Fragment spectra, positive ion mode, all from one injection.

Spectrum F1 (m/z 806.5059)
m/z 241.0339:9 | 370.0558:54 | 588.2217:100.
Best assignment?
Ion formula probably C48H69N3NaO6+. This scan alone may not settle the call. RT = 843 s

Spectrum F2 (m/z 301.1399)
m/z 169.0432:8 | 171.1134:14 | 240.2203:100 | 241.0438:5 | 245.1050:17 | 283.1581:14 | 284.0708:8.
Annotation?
Ion formula probably C16H22NaO4+. This scan alone may not settle the call. RT = 851 s

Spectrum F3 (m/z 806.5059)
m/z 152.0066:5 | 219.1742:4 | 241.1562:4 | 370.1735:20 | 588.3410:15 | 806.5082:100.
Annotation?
[M+Na]+ of C48H69N3O6; a weak lead is CC(C)Cc1cc(Cn2c(=O)n(Cc3cc(CC(C)C)c(O)c(C(C)(C)C)c3)c(=O)n(Cc3cc(CC(C)C)c(O)c(C(C)(C)C)c3)c2=O)cc(C(C)(C)C)c1O or something close to it. Class: Benzene and substituted derivatives. RT = 855 s.
Peaks:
- 152.0066 C3H3N3NaO3+
- 219.1742 C15H23O+
- 241.1562 C15H22NaO+
- 370.1735 C18H25N3NaO4+
- 806.5082 precursor
Candidates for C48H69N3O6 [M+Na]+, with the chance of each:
- Irganox 3114, CC(C)(C)c1cc(Cn2c(=O)n(Cc3cc(C(C)(C)C)c(O)c(C(C)(C)C)c3)c(=O)n(Cc3cc(C(C)(C)C)c(O)c(C(C)(C)C)c3)c2=O)cc(C(C)(C)C)c1O (0.30)
- CC(C)Cc1cc(Cn2c(=O)n(Cc3cc(CC(C)C)c(O)c(C(C)(C)C)c3)c(=O)n(Cc3cc(CC(C)C)c(O)c(C(C)(C)C)c3)c2=O)cc(C(C)(C)C)c1O (0.03)
- not listed (0.67)

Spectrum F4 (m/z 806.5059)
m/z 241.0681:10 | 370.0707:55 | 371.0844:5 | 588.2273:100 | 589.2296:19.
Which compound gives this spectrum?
Ion formula probably C48H69N3NaO6+. This scan alone may not settle the call. Much of the strong signal is not assigned to this ion. RT = 855 s

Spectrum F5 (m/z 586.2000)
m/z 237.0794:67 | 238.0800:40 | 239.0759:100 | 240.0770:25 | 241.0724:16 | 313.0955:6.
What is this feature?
Tentative formulas, best first: C22H37ClN3O13+ 0.11. RT = 859 s

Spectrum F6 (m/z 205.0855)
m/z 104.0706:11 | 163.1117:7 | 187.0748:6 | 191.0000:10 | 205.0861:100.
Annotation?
Ion formula probably C12H13O3+. RT = 863 s

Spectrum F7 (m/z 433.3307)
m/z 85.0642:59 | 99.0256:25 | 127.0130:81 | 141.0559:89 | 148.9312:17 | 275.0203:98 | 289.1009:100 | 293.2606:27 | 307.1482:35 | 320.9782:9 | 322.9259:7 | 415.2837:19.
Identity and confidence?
Ion formula probably C27H45O4+. This scan alone may not settle the call. Much of the strong signal is not assigned to this ion. RT = 873 s

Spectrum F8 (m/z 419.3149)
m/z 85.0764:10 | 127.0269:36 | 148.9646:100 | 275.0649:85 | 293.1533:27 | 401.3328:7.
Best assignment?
Ion formula probably C26H43O4+. This scan alone may not settle the call. Much of the strong signal is not assigned to this ion. RT = 878 s

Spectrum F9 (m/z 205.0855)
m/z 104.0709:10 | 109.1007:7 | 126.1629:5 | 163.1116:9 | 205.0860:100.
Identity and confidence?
Ion formula probably C12H13O3+. RT = 885 s

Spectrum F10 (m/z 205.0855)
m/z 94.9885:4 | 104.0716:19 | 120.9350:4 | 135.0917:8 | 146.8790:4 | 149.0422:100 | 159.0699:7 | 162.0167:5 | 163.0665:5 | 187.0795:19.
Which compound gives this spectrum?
Ion formula probably C12H13O3+. This scan alone may not settle the call. Much of the strong signal is not assigned to this ion. RT = 885 s

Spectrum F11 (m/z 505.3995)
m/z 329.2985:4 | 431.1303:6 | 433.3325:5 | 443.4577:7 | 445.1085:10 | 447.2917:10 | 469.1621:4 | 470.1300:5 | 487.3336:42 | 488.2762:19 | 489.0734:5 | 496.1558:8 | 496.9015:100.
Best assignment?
Ion formula probably C30H53N2O4+. This scan alone may not settle the call. Much of the strong signal is not assigned to this ion. RT = 893 s

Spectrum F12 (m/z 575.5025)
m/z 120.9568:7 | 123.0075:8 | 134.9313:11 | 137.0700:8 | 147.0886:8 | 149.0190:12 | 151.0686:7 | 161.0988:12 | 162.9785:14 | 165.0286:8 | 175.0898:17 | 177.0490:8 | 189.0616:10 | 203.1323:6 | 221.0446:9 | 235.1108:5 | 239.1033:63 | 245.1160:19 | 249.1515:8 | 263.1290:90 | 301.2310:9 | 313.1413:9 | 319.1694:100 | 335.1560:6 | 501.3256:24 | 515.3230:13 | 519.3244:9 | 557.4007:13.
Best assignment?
Ion formula C37H67O4+; adduct and structure open. This scan alone may not settle the call. Much of the strong signal is not assigned to this ion. RT = 897 s

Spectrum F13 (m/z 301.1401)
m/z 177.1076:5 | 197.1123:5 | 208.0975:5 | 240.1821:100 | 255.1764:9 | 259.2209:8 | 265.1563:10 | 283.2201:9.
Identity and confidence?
Ion formula C16H22NaO4+; adduct and structure open. This ion alone may not settle the call. RT = 900 s

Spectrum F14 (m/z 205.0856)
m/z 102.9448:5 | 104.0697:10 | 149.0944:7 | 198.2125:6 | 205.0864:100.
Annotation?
Ion formula probably C12H13O3+. This scan alone may not settle the call. RT = 900 s

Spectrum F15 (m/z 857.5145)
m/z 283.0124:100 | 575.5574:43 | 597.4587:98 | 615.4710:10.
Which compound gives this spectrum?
C43H79NaO13P+; most likely C43H79O13P as [M+Na]+. No structure assigned. Class: Glycerophospholipids. This scan alone may not settle the call. RT = 901 s.
Peaks:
- 597.4587 C31H65O10+
- 615.4710 C33H69NaO6P+

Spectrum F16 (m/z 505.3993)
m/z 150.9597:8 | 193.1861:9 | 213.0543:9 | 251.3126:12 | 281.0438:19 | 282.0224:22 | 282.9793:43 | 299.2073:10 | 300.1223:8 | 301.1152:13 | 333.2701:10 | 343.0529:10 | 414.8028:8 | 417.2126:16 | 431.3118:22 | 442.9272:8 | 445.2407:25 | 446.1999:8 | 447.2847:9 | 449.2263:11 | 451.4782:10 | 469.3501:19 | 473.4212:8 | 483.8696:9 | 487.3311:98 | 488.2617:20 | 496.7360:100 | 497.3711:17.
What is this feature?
Ion formula probably C30H53N2O4+. This scan alone may not settle the call. Much of the strong signal is not assigned to this ion. RT = 904 s

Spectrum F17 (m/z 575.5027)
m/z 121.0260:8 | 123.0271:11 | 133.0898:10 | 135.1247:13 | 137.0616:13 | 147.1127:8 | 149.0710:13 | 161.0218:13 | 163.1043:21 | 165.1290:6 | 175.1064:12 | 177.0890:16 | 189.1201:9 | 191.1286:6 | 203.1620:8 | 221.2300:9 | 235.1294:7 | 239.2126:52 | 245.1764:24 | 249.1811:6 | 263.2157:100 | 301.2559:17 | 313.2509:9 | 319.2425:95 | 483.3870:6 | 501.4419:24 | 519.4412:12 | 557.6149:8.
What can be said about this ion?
Ion formula probably C37H67O4+. This scan alone may not settle the call. Much of the strong signal is not assigned to this ion. RT = 906 s

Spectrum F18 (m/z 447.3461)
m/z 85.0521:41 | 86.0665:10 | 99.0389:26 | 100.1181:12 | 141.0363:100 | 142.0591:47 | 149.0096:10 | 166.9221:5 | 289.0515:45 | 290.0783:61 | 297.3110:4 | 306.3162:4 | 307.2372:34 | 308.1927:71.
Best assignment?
Ion formula probably C28H47O4+. This scan alone may not settle the call. Much of the strong signal is not assigned to this ion. RT = 907 s

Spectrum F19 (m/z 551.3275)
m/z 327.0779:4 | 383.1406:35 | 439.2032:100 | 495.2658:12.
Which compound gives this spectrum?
[M+H]+ of C34H47O4P; best candidate, uncertain: bis(2,4-ditert-butylphenyl) phenyl phosphate, CC(C)(C)c1ccc(OP(=O)(Oc2ccccc2)Oc2ccc(C(C)(C)C)cc2C(C)(C)C)c(C(C)(C)C)c1. Class: Organic phosphoric acids and derivatives. RT = 909 s.
Peaks:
- 327.0779 C18H16O4P+
- 383.1406 C22H24O4P+
- 439.2032 C26H32O4P+
- 495.2658 C30H40O4P+ (C4H8 lost)
Candidates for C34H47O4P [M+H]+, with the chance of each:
- bis(2,4-ditert-butylphenyl) phenyl phosphate, CC(C)(C)c1ccc(OP(=O)(Oc2ccccc2)Oc2ccc(C(C)(C)C)cc2C(C)(C)C)c(C(C)(C)C)c1 (0.55)
- not listed (0.45)

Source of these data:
Sample origin: Homo sapiens
Instrument: LTQ Velos ETD
Run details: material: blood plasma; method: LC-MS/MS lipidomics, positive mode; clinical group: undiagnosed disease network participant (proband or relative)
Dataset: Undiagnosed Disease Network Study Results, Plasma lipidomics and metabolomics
